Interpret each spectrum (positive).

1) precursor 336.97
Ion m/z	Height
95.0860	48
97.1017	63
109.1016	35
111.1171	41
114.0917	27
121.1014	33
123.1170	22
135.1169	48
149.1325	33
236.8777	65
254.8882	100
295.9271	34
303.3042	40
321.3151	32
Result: Likely metal adduct ion. Estimated probability 0.52. tR 1004 s.

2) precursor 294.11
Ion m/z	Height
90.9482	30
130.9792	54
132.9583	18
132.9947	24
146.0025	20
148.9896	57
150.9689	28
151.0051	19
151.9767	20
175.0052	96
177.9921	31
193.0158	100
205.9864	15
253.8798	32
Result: Probably not a sample metabolite as such: iron adduct ion, FeC9H24N3O4+. Estimated probability 0.73. tR 1004 s.

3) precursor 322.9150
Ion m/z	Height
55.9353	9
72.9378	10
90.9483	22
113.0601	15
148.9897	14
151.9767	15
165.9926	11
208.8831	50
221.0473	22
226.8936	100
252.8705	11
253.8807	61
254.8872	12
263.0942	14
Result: By mass alone: 113.0601 C6H9O2+. No confident formula. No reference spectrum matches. tR 1004 s.

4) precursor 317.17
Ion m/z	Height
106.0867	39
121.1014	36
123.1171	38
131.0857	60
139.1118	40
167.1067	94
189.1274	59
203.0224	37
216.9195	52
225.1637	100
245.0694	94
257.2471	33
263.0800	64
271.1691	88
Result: By mass alone: 131.0857 C10H11+, 123.1171 C9H15+, 121.1014 C9H13+, 106.0867 C4H12NO2+. No confident formula. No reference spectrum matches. tR 1004 s.

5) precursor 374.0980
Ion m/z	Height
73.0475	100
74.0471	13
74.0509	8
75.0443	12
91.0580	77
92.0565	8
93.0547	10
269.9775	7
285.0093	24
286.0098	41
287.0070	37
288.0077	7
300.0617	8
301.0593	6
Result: Likely metal adduct ion. Estimated probability 0.53. tR 1005 s.

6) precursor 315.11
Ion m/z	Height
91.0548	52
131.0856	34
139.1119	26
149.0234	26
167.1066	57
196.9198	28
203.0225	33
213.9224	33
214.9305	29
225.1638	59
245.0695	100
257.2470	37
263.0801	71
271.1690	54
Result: By mass alone: 131.0856 C10H11+, 91.0548 C7H7+. No confident formula. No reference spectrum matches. tR 1005 s.

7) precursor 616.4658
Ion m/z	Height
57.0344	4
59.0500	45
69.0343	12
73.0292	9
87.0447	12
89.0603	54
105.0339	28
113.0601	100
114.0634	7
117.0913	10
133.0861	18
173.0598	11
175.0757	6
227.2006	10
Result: By mass alone: 133.0861 C6H13O3+, 117.0913 C6H13O2+, 113.0601 C6H9O2+, 89.0603 C4H9O2+, 87.0447 C4H7O2+, 73.0292 C3H5O2+, 69.0343 C4H5O+, 59.0500 C3H7O+. No confident formula. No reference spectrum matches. tR 1006 s.

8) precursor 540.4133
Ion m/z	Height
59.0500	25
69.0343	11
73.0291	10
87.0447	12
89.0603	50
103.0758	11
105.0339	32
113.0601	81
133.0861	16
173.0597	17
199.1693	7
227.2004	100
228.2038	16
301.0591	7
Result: By mass alone: 113.0601 C6H9O2+, 103.0758 C5H11O2+, 89.0603 C4H9O2+, 87.0447 C4H7O2+, 73.0291 C3H5O2+, 69.0343 C4H5O+, 59.0500 C3H7O+. No confident formula. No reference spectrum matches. tR 1006 s.

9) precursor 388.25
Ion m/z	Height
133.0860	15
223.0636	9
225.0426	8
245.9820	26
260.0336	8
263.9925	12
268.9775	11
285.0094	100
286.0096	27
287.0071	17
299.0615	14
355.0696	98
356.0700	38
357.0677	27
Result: Likely siloxane background ion. Estimated probability 0.95. tR 1007 s.

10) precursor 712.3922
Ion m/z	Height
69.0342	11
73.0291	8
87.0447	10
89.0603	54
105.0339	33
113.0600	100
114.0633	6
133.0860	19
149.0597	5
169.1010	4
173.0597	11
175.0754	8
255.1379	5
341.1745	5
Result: By mass alone: 113.0600 C6H9O2+, 89.0603 C4H9O2+, 87.0447 C4H7O2+, 73.0291 C3H5O2+, 69.0342 C4H5O+. No confident formula. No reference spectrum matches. tR 1007 s.

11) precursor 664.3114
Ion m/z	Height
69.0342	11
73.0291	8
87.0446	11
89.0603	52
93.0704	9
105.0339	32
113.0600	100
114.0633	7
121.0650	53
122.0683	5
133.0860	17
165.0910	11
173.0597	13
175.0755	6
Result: By mass alone: 121.0650 C8H9O+, 113.0600 C6H9O2+, 93.0704 C7H9+, 89.0603 C4H9O2+, 87.0446 C4H7O2+, 73.0291 C3H5O2+, 69.0342 C4H5O+. No confident formula. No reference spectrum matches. tR 1007 s.

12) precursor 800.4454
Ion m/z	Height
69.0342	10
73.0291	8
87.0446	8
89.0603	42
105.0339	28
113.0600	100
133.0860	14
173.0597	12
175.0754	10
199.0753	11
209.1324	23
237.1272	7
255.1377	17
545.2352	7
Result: By mass alone: 113.0600 C6H9O2+, 89.0603 C4H9O2+, 87.0446 C4H7O2+, 73.0291 C3H5O2+, 69.0342 C4H5O+. No confident formula. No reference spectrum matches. tR 1007 s.

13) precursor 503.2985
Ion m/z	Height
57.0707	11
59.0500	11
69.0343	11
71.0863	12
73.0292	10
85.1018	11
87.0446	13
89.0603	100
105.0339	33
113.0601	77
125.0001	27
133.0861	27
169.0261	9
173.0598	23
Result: By mass alone: 133.0861 C6H13O3+, 113.0601 C6H9O2+, 89.0603 C4H9O2+, 87.0446 C4H7O2+, 85.1018 C6H13+, 73.0292 C3H5O2+, 71.0863 C5H11+, 69.0343 C4H5O+, 59.0500 C3H7O+, 57.0707 C4H9+. No confident formula. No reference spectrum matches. tR 1007 s.

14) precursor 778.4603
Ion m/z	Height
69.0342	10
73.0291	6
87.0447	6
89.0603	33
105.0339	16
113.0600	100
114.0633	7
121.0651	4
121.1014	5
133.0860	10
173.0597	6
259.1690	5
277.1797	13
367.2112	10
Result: By mass alone: 113.0600 C6H9O2+, 89.0603 C4H9O2+, 87.0447 C4H7O2+, 73.0291 C3H5O2+, 69.0342 C4H5O+. No confident formula. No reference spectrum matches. tR 1008 s.

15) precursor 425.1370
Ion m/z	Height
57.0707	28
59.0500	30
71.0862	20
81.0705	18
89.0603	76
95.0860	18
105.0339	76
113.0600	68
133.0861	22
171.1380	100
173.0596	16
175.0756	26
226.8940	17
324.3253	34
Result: By mass alone: 133.0861 C6H13O3+, 113.0600 C6H9O2+, 95.0860 C7H11+, 89.0603 C4H9O2+, 81.0705 C6H9+, 71.0862 C5H11+, 59.0500 C3H7O+, 57.0707 C4H9+. No confident formula. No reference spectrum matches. tR 1008 s.

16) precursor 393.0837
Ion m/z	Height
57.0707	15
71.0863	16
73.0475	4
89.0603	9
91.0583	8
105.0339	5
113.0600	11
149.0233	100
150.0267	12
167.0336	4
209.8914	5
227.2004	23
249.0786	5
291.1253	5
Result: By mass alone: 113.0600 C6H9O2+, 89.0603 C4H9O2+, 71.0863 C5H11+, 57.0707 C4H9+. No confident formula. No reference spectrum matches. tR 1008 s.

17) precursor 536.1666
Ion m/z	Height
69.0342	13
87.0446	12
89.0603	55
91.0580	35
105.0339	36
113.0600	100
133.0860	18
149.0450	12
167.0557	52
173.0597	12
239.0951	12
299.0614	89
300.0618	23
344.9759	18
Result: By mass alone: 149.0450 C5H9O5+, 113.0600 C6H9O2+, 89.0603 C4H9O2+, 87.0446 C4H7O2+, 69.0342 C4H5O+. No confident formula. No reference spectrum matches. tR 1008 s.

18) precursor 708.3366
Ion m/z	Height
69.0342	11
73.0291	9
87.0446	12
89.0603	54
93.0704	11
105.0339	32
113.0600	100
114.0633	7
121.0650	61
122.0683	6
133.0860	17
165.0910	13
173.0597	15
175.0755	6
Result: By mass alone: 121.0650 C8H9O+, 113.0600 C6H9O2+, 93.0704 C7H9+, 89.0603 C4H9O2+, 87.0446 C4H7O2+, 73.0291 C3H5O2+, 69.0342 C4H5O+. No confident formula. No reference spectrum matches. tR 1009 s.

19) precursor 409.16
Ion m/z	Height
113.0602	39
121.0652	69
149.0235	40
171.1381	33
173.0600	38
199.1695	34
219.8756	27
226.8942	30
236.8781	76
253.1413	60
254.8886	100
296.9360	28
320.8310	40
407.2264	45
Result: By mass alone: 121.0652 C8H9O+, 113.0602 C6H9O2+. No confident formula. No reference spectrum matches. tR 1009 s.

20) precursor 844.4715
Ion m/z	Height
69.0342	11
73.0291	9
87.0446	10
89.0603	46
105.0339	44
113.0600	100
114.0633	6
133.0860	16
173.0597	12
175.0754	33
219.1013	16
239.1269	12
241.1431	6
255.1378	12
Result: By mass alone: 113.0600 C6H9O2+, 89.0603 C4H9O2+, 87.0446 C4H7O2+, 73.0291 C3H5O2+, 69.0342 C4H5O+. No confident formula. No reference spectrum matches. tR 1009 s.

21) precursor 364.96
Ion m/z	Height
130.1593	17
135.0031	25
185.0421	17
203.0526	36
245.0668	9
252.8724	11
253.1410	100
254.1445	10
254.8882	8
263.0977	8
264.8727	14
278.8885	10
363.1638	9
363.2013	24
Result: By mass alone: 130.1593 C8H20N+. No confident formula. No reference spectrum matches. tR 1010 s.

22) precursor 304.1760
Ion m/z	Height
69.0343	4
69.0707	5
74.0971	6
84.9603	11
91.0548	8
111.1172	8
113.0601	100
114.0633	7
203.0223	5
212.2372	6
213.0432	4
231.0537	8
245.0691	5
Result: By mass alone: 113.0601 C6H9O2+, 111.1172 C8H15+, 91.0548 C7H7+, 74.0971 C4H12N+. No confident formula. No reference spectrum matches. tR 1010 s.

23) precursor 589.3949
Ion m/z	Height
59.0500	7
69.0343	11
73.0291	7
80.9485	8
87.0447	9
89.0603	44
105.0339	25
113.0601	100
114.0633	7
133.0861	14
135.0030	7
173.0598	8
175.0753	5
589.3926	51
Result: By mass alone: 133.0861 C6H13O3+, 113.0601 C6H9O2+, 89.0603 C4H9O2+, 87.0447 C4H7O2+, 73.0291 C3H5O2+, 69.0343 C4H5O+, 59.0500 C3H7O+. No confident formula. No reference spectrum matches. tR 1011 s.

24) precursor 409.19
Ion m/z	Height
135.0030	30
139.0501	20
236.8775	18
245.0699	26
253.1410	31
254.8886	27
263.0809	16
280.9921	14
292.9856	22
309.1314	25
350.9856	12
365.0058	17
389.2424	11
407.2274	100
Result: By mass alone: 139.0501 C6H7N2O2+. No confident formula. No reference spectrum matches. tR 1011 s.

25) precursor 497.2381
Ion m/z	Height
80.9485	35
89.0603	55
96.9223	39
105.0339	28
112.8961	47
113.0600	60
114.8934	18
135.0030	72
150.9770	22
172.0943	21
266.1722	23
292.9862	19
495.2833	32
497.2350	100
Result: By mass alone: 113.0600 C6H9O2+, 89.0603 C4H9O2+. No confident formula. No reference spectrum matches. tR 1012 s.

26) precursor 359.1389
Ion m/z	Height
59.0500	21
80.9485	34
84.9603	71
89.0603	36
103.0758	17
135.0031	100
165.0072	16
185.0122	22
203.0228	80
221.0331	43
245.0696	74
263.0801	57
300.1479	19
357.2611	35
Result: By mass alone: 103.0758 C5H11O2+, 89.0603 C4H9O2+. No confident formula. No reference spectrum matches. tR 1013 s.

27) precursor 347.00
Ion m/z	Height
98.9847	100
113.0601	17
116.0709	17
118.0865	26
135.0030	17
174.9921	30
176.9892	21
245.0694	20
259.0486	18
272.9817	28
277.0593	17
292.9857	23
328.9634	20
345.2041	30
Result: By mass alone: 118.0865 C5H12NO2+, 116.0709 C5H10NO2+, 113.0601 C6H9O2+. No confident formula. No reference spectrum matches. tR 1014 s.

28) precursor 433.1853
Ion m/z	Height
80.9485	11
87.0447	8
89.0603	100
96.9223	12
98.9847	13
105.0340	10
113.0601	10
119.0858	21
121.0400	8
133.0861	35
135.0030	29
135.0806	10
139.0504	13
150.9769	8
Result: By mass alone: 139.0504 C6H7N2O2+, 135.0806 C9H11O+, 133.0861 C6H13O3+, 119.0858 C9H11+, 113.0601 C6H9O2+, 89.0603 C4H9O2+, 87.0447 C4H7O2+. No confident formula. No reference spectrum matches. tR 1014 s.

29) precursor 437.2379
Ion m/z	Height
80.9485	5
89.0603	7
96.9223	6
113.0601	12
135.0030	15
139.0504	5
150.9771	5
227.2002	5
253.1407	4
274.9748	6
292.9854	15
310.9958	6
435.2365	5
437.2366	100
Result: By mass alone: 139.0504 C6H7N2O2+, 113.0601 C6H9O2+, 89.0603 C4H9O2+. No confident formula. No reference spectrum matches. tR 1015 s.

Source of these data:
Organism or sample type: Theonella swinhoei
Instrument: Q Exactive
Preparation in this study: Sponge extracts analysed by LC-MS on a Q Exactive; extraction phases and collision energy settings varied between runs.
Dataset: Theonella swinhoei (white chemotype)
